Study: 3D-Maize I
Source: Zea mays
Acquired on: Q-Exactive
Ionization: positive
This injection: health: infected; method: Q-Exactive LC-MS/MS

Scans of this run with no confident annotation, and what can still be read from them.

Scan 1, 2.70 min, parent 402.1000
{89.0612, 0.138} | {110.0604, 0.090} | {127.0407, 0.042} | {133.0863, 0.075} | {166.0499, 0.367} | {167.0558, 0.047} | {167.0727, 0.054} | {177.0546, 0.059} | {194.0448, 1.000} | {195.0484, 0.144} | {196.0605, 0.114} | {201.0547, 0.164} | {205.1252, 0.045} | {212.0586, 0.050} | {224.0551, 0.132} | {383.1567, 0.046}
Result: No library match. Formula: undetermined. Fragments with one fitting formula: 133.0863 C6H13O3+, 110.0604 C6H8NO+.

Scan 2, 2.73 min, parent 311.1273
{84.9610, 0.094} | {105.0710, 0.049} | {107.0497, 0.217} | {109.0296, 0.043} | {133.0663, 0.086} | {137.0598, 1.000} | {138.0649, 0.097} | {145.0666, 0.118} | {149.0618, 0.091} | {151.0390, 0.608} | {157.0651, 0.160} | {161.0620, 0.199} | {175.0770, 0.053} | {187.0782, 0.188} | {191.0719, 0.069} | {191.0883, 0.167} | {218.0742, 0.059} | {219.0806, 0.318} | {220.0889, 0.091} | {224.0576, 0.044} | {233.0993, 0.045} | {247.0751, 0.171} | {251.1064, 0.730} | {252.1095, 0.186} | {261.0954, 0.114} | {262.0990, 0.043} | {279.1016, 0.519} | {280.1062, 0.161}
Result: The ion is C19H19O4+. A better scan would help confirm this. Confidence 0.93.
Assigned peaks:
  279.1016 = C18H15O3+ (loss of CH4O)
  251.1064 = C17H15O2+ (loss of C2H4O2)
  247.0751 = C17H11O2+ (loss of C2H8O2)
  219.0806 = C16H11O+ (loss of C3H8O3)
  157.0651 = C11H9O+
  151.0390 = C8H7O3+
  137.0598 = C8H9O2+
  109.0296 = C6H5O2+
  107.0497 = C7H7O+
  105.0710 = C8H9+

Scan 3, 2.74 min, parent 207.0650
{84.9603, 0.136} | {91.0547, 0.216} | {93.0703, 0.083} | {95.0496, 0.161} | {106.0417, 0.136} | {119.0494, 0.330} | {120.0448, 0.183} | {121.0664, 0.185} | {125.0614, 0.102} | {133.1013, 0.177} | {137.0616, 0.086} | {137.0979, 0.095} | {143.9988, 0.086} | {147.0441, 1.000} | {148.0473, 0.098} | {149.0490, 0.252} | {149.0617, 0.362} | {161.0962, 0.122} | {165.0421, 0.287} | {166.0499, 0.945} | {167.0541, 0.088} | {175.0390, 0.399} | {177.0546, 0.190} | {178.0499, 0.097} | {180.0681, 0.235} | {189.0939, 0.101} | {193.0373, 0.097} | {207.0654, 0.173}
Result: Likely Sinapic acid, COc1cc(C=CC(=O)O)cc(OC)c1O or a close isomer (C11H12O5, [M+H-H2O]+). Much of the strong signal is not assigned to this ion.

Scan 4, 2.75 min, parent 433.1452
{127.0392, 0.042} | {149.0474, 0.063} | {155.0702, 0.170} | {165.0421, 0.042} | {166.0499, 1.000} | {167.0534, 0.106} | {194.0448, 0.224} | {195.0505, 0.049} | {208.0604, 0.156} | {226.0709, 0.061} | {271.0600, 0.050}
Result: Ion formula probably C17H25N2O11+. Confidence 0.63.
Assigned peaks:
  271.0600 = C15H11O5+
  226.0709 = C10H12NO5+
  208.0604 = C10H10NO4+
  194.0448 = C9H8NO4+
  166.0499 = C8H8NO3+
  155.0702 = C8H11O3+
  127.0392 = C6H7O3+

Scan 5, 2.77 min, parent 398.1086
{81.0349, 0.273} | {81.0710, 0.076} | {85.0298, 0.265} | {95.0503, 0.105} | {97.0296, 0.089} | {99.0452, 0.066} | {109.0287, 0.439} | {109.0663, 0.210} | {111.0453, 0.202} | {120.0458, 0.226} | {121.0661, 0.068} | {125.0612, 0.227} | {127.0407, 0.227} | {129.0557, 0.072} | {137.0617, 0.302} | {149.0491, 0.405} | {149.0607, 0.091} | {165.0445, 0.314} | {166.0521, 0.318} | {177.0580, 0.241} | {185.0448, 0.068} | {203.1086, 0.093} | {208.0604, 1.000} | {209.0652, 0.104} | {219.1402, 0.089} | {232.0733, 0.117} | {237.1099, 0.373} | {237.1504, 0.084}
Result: Ion formula probably C17H20NO10+. Another ion of the same compound would help confirm this.

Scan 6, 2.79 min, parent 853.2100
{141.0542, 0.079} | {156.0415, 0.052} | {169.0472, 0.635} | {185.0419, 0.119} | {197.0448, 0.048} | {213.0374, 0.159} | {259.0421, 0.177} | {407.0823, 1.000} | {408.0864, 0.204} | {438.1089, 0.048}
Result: C34H42N2NaO22+; most likely C17H21NO11 as [2M+Na]+. No structure assigned. Another ion of the same compound would help confirm this. Confidence 0.82.
Assigned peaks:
  213.0374 = C7H10NaO6+
  197.0448 = C9H9O5+
  169.0472 = C6H10NaO4+
  141.0542 = C7H9O3+

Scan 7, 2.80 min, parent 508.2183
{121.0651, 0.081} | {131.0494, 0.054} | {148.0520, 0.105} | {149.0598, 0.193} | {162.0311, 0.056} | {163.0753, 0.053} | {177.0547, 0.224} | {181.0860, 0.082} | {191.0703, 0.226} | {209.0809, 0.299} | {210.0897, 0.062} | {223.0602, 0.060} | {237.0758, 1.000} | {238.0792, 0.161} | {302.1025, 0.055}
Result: C25H34NO10+; most likely C25H30O10 as [M+NH4]+. No structure assigned. Confidence 0.81.
Assigned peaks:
  302.1025 = C16H16NO5+
  237.0758 = C12H13O5+
  223.0602 = C11H11O5+
  209.0809 = C11H13O4+
  191.0703 = C11H11O3+
  181.0860 = C10H13O3+
  177.0547 = C10H9O3+
  163.0753 = C10H11O2+
  149.0598 = C9H9O2+
  148.0520 = C9H8O2+•
  131.0494 = C9H7O+
  121.0651 = C8H9O+

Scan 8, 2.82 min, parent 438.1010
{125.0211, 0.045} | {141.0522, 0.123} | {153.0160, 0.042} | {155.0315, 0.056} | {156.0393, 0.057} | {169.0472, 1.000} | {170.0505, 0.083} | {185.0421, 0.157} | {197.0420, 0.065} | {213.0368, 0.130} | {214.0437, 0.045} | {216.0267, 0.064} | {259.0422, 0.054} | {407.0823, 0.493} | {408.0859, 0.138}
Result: C17H21NNaO11+; most likely C17H21NO11 as [M+Na]+. No structure assigned. Another ion of the same compound would help confirm this. Confidence 0.86.
Assigned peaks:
  407.0823 = C16H18NNaO10+•
  259.0422 = C8H12NaO8+
  216.0267 = C9H7NNaO4+
  213.0368 = C7H10NaO6+
  197.0420 = C7H10NaO5+
  185.0421 = C6H10NaO5+
  169.0472 = C6H10NaO4+
  155.0315 = C5H8NaO4+
  153.0160 = C5H6NaO4+
  141.0522 = C5H10NaO3+
  125.0211 = C4H6NaO3+

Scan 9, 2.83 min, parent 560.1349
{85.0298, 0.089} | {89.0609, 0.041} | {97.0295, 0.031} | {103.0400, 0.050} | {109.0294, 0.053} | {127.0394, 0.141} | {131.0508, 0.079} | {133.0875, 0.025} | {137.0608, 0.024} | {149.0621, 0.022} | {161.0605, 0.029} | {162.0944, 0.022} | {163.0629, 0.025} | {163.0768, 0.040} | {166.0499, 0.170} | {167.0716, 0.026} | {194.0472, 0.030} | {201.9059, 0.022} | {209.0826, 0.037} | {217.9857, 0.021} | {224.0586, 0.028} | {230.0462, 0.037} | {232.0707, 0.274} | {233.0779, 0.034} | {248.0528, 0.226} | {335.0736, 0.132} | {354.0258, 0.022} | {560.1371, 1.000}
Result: Ion formula probably C24H27NNaO13+. A better scan would help confirm this. Confidence 0.62.
Assigned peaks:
  560.1371 = precursor
  335.0736 = C14H16NaO8+
  248.0528 = C10H11NNaO5+
  232.0707 = C11H13NaO4+•
  230.0462 = C12H8NO4+
  209.0826 = C12H12NNaO+•
  167.0716 = C9H11O3+
  166.0499 = C8H8NO3+
  163.0768 = C10H11O2+
  161.0605 = C10H9O2+
  137.0608 = C8H9O2+
  127.0394 = C6H7O3+
  109.0294 = C6H5O2+
  103.0400 = C4H7O3+
  97.0295 = C5H5O2+
  89.0609 = C4H9O2+

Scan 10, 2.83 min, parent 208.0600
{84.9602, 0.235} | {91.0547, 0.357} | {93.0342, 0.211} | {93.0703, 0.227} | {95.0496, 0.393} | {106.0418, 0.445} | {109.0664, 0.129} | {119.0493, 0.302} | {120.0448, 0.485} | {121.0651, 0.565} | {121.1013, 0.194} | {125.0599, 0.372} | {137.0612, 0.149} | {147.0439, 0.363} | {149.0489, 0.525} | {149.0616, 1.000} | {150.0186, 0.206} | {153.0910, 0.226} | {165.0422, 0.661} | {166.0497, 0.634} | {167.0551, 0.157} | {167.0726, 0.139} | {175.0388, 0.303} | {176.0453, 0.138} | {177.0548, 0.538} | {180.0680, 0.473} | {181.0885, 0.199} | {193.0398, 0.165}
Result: Ion formula probably C10H10NO4+. Another ion of the same compound would help confirm this.

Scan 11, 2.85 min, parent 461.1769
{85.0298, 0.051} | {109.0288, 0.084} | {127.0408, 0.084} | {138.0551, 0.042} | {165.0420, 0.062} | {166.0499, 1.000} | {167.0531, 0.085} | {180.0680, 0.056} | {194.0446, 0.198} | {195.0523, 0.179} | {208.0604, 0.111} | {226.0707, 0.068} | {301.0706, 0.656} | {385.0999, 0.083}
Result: C19H29N2O11+; most likely C19H25NO11 as [M+NH4]+. No structure assigned. Confidence 0.80.
Assigned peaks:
  301.0706 = C16H13O6+
  208.0604 = C10H10NO4+
  195.0523 = C9H9NO4+•
  194.0446 = C9H8NO4+
  166.0499 = C8H8NO3+
  138.0551 = C7H8NO2+
  109.0288 = C6H5O2+

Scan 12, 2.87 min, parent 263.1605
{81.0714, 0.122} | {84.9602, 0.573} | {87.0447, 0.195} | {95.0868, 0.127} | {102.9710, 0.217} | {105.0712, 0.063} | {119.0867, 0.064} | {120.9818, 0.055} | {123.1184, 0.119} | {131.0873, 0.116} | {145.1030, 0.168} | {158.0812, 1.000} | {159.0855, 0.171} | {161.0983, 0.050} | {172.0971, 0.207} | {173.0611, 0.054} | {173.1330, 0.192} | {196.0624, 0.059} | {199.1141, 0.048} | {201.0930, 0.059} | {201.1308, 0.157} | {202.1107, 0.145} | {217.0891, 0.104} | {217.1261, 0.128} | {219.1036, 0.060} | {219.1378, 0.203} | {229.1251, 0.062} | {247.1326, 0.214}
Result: Ion formula probably C11H23N2O5+. A better scan would help confirm this. Much of the strong signal is not assigned to this ion.

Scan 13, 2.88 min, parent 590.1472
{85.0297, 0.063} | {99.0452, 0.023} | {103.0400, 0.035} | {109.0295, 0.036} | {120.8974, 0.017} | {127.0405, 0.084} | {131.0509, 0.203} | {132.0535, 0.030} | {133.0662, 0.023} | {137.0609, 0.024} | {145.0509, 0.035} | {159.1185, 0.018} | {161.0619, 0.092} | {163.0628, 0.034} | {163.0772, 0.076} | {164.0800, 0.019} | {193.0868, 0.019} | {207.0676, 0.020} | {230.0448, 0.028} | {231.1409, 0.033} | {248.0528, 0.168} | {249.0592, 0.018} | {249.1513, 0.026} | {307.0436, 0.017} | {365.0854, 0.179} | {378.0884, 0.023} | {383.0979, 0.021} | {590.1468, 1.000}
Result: C25H29NNaO14+; most likely C25H29NO14 as [M+Na]+. No structure assigned. Confidence 0.76.
Assigned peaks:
  590.1468 = precursor
  378.0884 = C10H20NO14+
  365.0854 = C15H18NaO9+
  307.0436 = C12H12NaO8+
  249.1513 = C18H19N+•
  249.0592 = C7H14NaO8+
  248.0528 = C10H11NNaO5+
  230.0448 = C12H8NO4+
  193.0868 = C11H13O3+
  163.0628 = C9H9NO2+•
  145.0509 = C6H9O4+
  137.0609 = C8H9O2+
  133.0662 = C9H9O+
  127.0405 = C7H6NNa+•
  109.0295 = C6H5O2+
  103.0400 = C4H7O3+
  99.0452 = C5H7O2+

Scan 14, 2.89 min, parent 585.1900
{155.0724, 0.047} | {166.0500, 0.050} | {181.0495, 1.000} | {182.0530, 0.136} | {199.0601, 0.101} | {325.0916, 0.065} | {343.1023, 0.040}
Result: Ion formula probably C25H33N2O14+. Another ion of the same compound would help confirm this. Confidence 0.69.
Assigned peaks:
  343.1023 = C15H19O9+
  325.0916 = C15H17O8+
  199.0601 = C9H11O5+
  181.0495 = C9H9O4+
  166.0500 = C8H8NO3+

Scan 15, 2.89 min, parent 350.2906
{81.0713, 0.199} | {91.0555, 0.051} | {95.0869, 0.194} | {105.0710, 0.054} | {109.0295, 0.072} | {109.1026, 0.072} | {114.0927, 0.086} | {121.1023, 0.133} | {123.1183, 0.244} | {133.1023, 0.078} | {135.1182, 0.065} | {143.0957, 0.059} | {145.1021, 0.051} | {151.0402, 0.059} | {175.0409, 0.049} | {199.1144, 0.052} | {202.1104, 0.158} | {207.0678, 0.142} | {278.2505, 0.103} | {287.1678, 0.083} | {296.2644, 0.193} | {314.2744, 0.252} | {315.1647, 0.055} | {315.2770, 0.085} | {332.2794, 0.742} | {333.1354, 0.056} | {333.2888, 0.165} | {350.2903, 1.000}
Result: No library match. Formula: undetermined. Fragments with one fitting formula: 145.1021 C11H13+, 133.1023 C10H13+, 109.0295 C6H5O2+.

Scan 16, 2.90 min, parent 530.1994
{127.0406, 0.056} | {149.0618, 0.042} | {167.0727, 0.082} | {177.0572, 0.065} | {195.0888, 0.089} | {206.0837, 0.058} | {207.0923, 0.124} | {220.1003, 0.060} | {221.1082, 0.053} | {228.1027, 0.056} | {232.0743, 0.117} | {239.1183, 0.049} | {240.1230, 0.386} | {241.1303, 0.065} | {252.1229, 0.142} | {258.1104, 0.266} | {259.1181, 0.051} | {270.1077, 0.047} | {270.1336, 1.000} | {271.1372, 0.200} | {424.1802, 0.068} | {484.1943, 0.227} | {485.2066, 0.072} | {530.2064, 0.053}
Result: Ion formula probably C25H33NNaO10+. Another ion of the same compound would help confirm this. Confidence 0.80.
Assigned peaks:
  530.2064 = precursor
  484.1943 = C24H31NNaO8+ (loss of CH2O2)
  270.1336 = C13H20NO5+
  259.1181 = C12H19O6+
  258.1104 = C13H17NNaO3+
  252.1229 = C13H18NO4+
  240.1230 = C12H18NO4+
  232.0743 = C14H11NNaO+
  228.1027 = C14H14NO2+

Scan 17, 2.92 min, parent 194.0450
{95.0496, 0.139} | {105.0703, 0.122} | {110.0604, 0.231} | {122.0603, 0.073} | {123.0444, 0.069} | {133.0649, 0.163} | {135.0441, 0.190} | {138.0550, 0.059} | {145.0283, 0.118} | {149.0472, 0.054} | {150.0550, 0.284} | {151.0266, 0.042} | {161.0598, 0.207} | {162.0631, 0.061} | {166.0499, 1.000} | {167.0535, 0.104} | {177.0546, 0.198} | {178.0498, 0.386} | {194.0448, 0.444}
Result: The ion is C9H8NO4+. Confidence 1.00.
Assigned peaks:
  194.0448 = precursor
  166.0499 = C8H8NO3+ (loss of CO)
  150.0550 = C8H8NO2+ (loss of CO2)
  138.0550 = C7H8NO2+ (loss of C2O2)
  135.0441 = C8H7O2+ (loss of CHNO2)
  123.0444 = C7H7O2+ (loss of C2HNO2)
  122.0603 = C7H8NO+ (loss of C2O3)
  110.0604 = C6H8NO+ (loss of C3O3)
  95.0496 = C6H7O+ (loss of C3HNO3)
Candidates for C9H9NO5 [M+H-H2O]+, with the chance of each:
  DIMBOA, COc1ccc2c(c1)OC(O)C(=O)N2O (0.30)
  something else (0.70)

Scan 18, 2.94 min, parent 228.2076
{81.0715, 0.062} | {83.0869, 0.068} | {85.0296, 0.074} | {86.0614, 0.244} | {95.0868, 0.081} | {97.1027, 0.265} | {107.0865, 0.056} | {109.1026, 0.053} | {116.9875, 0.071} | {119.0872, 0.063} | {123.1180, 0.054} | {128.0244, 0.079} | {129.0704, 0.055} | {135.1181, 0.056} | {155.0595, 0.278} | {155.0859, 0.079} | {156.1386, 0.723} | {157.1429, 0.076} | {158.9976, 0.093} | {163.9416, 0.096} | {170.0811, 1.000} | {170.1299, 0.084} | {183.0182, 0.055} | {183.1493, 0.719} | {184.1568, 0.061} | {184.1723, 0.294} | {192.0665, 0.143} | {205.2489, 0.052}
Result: Ion formula probably C12H26N3O+. A better scan would help confirm this.

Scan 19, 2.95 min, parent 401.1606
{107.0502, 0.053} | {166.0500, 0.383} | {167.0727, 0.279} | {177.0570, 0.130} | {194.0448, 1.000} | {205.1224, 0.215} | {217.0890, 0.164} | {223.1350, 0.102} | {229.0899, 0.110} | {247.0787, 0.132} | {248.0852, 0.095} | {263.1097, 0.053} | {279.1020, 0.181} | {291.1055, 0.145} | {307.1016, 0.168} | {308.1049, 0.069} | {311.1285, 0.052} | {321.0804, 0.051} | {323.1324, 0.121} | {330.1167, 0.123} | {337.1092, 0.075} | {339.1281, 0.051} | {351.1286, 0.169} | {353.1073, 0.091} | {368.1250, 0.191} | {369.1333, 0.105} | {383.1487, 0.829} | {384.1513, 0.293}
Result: Likely calcium adduct ion: CaC17H28N3O4Na+. Confidence 0.55.
